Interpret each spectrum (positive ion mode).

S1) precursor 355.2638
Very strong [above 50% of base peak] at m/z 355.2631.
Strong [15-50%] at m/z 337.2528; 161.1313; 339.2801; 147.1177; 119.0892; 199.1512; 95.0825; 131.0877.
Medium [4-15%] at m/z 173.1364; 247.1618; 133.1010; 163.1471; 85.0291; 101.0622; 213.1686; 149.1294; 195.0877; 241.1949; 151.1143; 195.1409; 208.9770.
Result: Ion formula probably C24H35O2+. RT = 5.3 min

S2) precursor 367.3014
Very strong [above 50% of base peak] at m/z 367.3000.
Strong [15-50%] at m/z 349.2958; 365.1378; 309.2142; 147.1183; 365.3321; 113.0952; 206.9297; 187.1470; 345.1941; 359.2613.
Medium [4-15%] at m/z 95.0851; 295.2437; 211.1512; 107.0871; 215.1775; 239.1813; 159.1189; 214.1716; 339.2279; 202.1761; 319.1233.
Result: Ion formula probably C26H39O+. Possibly formed in the source. RT = 5.3 min

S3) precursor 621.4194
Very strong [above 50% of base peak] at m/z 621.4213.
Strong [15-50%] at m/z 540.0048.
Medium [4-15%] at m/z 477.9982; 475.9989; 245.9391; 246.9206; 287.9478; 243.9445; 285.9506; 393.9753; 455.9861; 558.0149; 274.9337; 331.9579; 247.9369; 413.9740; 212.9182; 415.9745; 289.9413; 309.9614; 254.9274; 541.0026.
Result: The ion is C30H62NaO11+. Another ion of the same compound would help confirm this. RT = 4.9 min

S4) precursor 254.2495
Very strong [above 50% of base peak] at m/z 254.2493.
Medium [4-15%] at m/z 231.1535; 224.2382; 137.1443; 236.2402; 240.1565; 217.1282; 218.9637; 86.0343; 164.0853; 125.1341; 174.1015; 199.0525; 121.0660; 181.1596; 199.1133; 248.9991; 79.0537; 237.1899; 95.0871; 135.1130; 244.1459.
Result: Ion formula probably C16H32NO+. This scan alone may not settle the call. RT = 4.9 min

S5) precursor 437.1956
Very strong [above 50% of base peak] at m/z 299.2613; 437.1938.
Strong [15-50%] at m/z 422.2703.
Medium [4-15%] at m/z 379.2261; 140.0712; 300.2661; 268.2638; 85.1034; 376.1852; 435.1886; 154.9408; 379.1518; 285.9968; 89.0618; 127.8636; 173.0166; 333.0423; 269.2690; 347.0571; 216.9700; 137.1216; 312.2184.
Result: Ion formula probably C24H30NaO6+. This scan alone may not settle the call. Much of the strong signal is not assigned to this ion. RT = 5.6 min

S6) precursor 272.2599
Very strong [above 50% of base peak] at m/z 254.2486 [C16H32NO+].
Strong [15-50%] at m/z 255.2522.
Medium [4-15%] at m/z 262.1533; 253.1409; 272.2619 [precursor]; 240.1575; 224.2412; 236.2388 [C16H30N+]; 244.1396; 231.1553.
Weak [below 4%] at m/z 109.1022; 95.0844; 81.0680; 107.0845; 222.1495; 97.1029; 209.1252; 256.2547.
Result: Likely formula C16H33NO2 ([M+H]+, ion C16H34NO2+). This scan alone may not settle the call. RT = 4.9 min

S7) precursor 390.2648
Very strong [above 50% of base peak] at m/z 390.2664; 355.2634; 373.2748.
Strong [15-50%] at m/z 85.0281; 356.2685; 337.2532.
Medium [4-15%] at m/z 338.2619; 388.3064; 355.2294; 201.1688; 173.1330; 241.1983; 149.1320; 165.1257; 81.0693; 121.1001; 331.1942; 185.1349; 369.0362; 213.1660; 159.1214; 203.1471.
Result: Ion formula probably C23H36NO4+. Much of the strong signal is not assigned to this ion. RT = 4.9 min

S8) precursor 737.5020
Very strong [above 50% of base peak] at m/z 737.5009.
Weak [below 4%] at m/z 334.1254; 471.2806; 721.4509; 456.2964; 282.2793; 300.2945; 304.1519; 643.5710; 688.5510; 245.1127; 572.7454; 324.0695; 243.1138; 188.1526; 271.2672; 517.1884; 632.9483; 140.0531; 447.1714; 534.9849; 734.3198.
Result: Ion formula probably C36H74NaO13+. Another ion of the same compound would help confirm this. RT = 5.4 min

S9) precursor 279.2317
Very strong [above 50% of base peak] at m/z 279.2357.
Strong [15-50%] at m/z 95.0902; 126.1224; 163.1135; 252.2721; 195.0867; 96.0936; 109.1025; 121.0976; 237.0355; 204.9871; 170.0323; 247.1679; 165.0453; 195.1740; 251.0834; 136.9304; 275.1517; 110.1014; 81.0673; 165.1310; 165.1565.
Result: The ion is C18H31O2+. This scan alone may not settle the call. Much of the strong signal is not assigned to this ion. RT = 5.6 min

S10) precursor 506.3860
Very strong [above 50% of base peak] at m/z 470.3650 [C30H48NO3+]; 488.3750 [C30H50NO4+].
Strong [15-50%] at m/z 471.3664; 132.1024 [C6H14NO2+]; 489.3870; 86.0972 [C5H12N+]; 339.2746; 490.3810.
Medium [4-15%] at m/z 472.3720; 255.2074; 175.1574; 145.1036; 440.1234; 239.1836; 297.2567 [C22H33+]; 487.2898; 504.2533; 245.2249; 254.9110; 201.2580; 246.0731; 465.0566.
Result: Likely formula C30H51NO5 ([M+H]+, ion C30H52NO5+). Likely class: Steroids and steroid derivatives. RT = 5.4 min.
Structure candidates for C30H51NO5 [M+H]+, most likely first: leucinodeoxycholic acid, CC(C)CC(NC(=O)CCC(C)C1CCC2C3CCC4CC(O)CCC4(C)C3CC(O)C12C)C(=O)O: 0.22; CC(C)CC(NC(=O)CCC(C)C1CCC2C3CC(O)C4CC(O)CCC4(C)C3CCC12C)C(=O)O (in silico): 0.04; COC(=O)C(NC(=O)CCC(C)C1CCC2C3C(O)CC4CC(O)CCC4(C)C3CCC12C)C(C)C: 0.03; other: 0.71

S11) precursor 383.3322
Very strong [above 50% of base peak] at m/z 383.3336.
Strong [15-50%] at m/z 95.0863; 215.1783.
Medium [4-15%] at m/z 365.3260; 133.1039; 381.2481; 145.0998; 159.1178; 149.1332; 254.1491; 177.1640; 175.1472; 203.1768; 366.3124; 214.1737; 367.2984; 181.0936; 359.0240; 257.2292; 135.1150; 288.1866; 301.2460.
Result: Ion formula probably C27H43O+. RT = 5.3 min

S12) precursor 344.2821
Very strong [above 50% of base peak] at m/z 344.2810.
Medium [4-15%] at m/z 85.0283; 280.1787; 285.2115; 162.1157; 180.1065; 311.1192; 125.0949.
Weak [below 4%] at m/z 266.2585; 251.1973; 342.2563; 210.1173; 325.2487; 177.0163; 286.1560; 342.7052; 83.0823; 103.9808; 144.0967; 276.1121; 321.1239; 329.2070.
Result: The ion is C19H38NO4+. This scan alone may not settle the call. RT = 4.9 min

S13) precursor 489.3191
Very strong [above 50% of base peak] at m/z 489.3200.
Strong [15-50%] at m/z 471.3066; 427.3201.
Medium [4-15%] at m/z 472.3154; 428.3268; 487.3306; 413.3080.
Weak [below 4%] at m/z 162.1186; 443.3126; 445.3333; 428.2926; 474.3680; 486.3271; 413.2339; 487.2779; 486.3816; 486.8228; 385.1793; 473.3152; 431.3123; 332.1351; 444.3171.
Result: Losses from the precursor: H2O to 471.3066, CO2 to 445.3333, CH2O2 to 443.3126. No formula scored well. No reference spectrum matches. RT = 4.8 min

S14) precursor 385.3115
Very strong [above 50% of base peak] at m/z 367.3005 [C26H39O+].
Strong [15-50%] at m/z 385.3149 [precursor]; 383.3317; 365.3201; 349.2911 [C26H37+]; 227.1820 [C17H23+].
Medium [4-15%] at m/z 187.1489 [C14H19+]; 366.3199; 239.1846; 173.1339 [C13H17+]; 368.3051; 213.1610; 283.2401; 185.1364; 251.1791; 383.2576; 175.1524; 255.2202; 159.1175 [C12H15+]; 183.1105; 247.1269; 287.7109.
Result: Ion formula probably C26H41O2+. RT = 5.4 min

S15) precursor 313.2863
Very strong [above 50% of base peak] at m/z 313.2862; 114.0911 [C6H12NO+]; 131.1185 [C6H15N2O+].
Strong [15-50%] at m/z 149.0593; 132.1227; 109.0995.
Medium [4-15%] at m/z 271.2794; 105.0344 [C7H5O+]; 254.2511 [C16H32NO+]; 294.2174; 173.0337; 311.3888; 227.0289; 253.0914; 255.2552; 291.1786; 294.9843; 145.9899; 150.0632; 268.2795; 222.1334; 283.0345.
Result: Ion formula probably C18H37N2O2+. RT = 5.3 min.
Structure candidates for C18H36N2O2 [M+H]+, most likely first: CCCCCCCCCCCC(=O)NCCCCNC(C)=O (in silico): 0.11; N-(6-amino-6-oxohexyl)dodecanamide, CCCCCCCCCCCC(=O)NCCCCCC(N)=O: 0.07; other: 0.82

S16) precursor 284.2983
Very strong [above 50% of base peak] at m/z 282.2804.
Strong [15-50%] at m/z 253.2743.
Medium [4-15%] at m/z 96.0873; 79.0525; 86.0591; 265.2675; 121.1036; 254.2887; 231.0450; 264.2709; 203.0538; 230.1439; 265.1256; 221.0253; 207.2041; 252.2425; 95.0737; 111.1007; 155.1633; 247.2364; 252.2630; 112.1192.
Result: Candidate ion formulas, none certain: C18H38NO+ 0.10. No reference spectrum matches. RT = 5.6 min

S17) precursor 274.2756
Very strong [above 50% of base peak] at m/z 274.2764 [precursor]; 256.2628 [C16H34NO+].
Strong [15-50%] at m/z 255.2540; 254.2502.
Medium [4-15%] at m/z 97.1024 [C7H13+]; 256.1985; 81.0690 [C6H9+]; 225.2474; 110.8680; 237.2432; 238.2630; 257.2659; 124.1135 [C8H14N+]; 197.0115; 255.2180; 256.1705; 256.2200; 225.0092; 235.8215; 117.9998; 253.1504; 82.0717.
Result: Ion formula probably C16H36NO2+. RT = 5.0 min

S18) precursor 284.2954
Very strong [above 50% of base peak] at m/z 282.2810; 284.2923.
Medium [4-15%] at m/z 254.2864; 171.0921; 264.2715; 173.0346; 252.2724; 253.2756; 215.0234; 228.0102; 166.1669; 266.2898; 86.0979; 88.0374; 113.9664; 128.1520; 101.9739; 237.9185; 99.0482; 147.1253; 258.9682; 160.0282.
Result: Fragments with one fitting formula: 86.0979 C5H12N+. Candidate ion formulas, none certain: C18H38NO+ 0.42. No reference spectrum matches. RT = 5.6 min

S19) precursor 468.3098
Very strong [above 50% of base peak] at m/z 468.3135 [precursor]; 184.0755.
Strong [15-50%] at m/z 104.1081 [C5H14NO+].
Medium [4-15%] at m/z 439.1379; 159.0639; 313.2738 [C19H37O3+]; 145.0995; 343.0906; 324.0082; 344.1782; 159.1219; 151.0101; 285.2344; 409.2321; 425.2524; 171.1172 [C13H15+]; 466.3881; 86.0978 [C5H12N+]; 199.1510 [C15H19+]; 262.9328; 300.2666; 177.0323 [C6H10O4P+].
Result: Ion formula probably C22H47NO7P+. Likely class: Glycerophospholipids. RT = 5.4 min

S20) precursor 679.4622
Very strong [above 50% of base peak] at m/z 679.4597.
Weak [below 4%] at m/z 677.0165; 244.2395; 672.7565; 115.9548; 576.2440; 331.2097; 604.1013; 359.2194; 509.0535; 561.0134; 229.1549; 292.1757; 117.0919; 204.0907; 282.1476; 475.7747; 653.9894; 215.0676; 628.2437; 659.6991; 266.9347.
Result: Ion formula probably C33H68NaO12+. Another ion of the same compound would help confirm this. RT = 5.1 min

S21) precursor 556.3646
Very strong [above 50% of base peak] at m/z 520.3437 [C33H46NO4+].
Strong [15-50%] at m/z 85.0282 [C4H5O2+]; 521.3495; 182.0823 [C9H12NO3+]; 538.3510 [C33H48NO5+]; 539.3558; 553.2884; 333.2086 [C20H29O4+]; 165.0531; 136.0749 [C8H10NO+].
Medium [4-15%] at m/z 121.1014 [C9H13+]; 554.2953; 147.1179 [C11H15+]; 502.3172 [C29H44NO6+]; 201.1668; 520.2809; 133.1017 [C10H13+]; 339.2812; 203.1825; 340.2811; 146.1136; 187.1501 [C14H19+].
Result: [M+H]+ of C33H49NO6; a weak lead is Tyr-CDCA, CC(CCC(=O)NC(Cc1ccc(O)cc1)C(=O)O)C1CCC2C3C(O)CC4CC(O)CCC4(C)C3CCC12C or something close to it. Likely class: Steroids and steroid derivatives. RT = 4.9 min

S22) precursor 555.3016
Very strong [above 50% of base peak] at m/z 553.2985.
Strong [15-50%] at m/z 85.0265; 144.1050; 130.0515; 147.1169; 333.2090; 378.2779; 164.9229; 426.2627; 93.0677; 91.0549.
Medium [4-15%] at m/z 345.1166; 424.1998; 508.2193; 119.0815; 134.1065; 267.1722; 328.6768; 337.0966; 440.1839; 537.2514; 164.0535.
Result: Losses from the precursor: C5H7NO3 to 426.2627. Fragments with one fitting formula: 91.0549 C7H7+. No formula scored well. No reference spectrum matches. RT = 4.8 min

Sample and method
Sample origin: Homo sapiens
Instrument: impact
This injection: material: feces; time: day 18; extract: ethanol-water (9:1); clinical group: healthy; method: C18 reverse phase, ESI positive, Maxis Impact HD
Study: Malawi Legume Study
Accession: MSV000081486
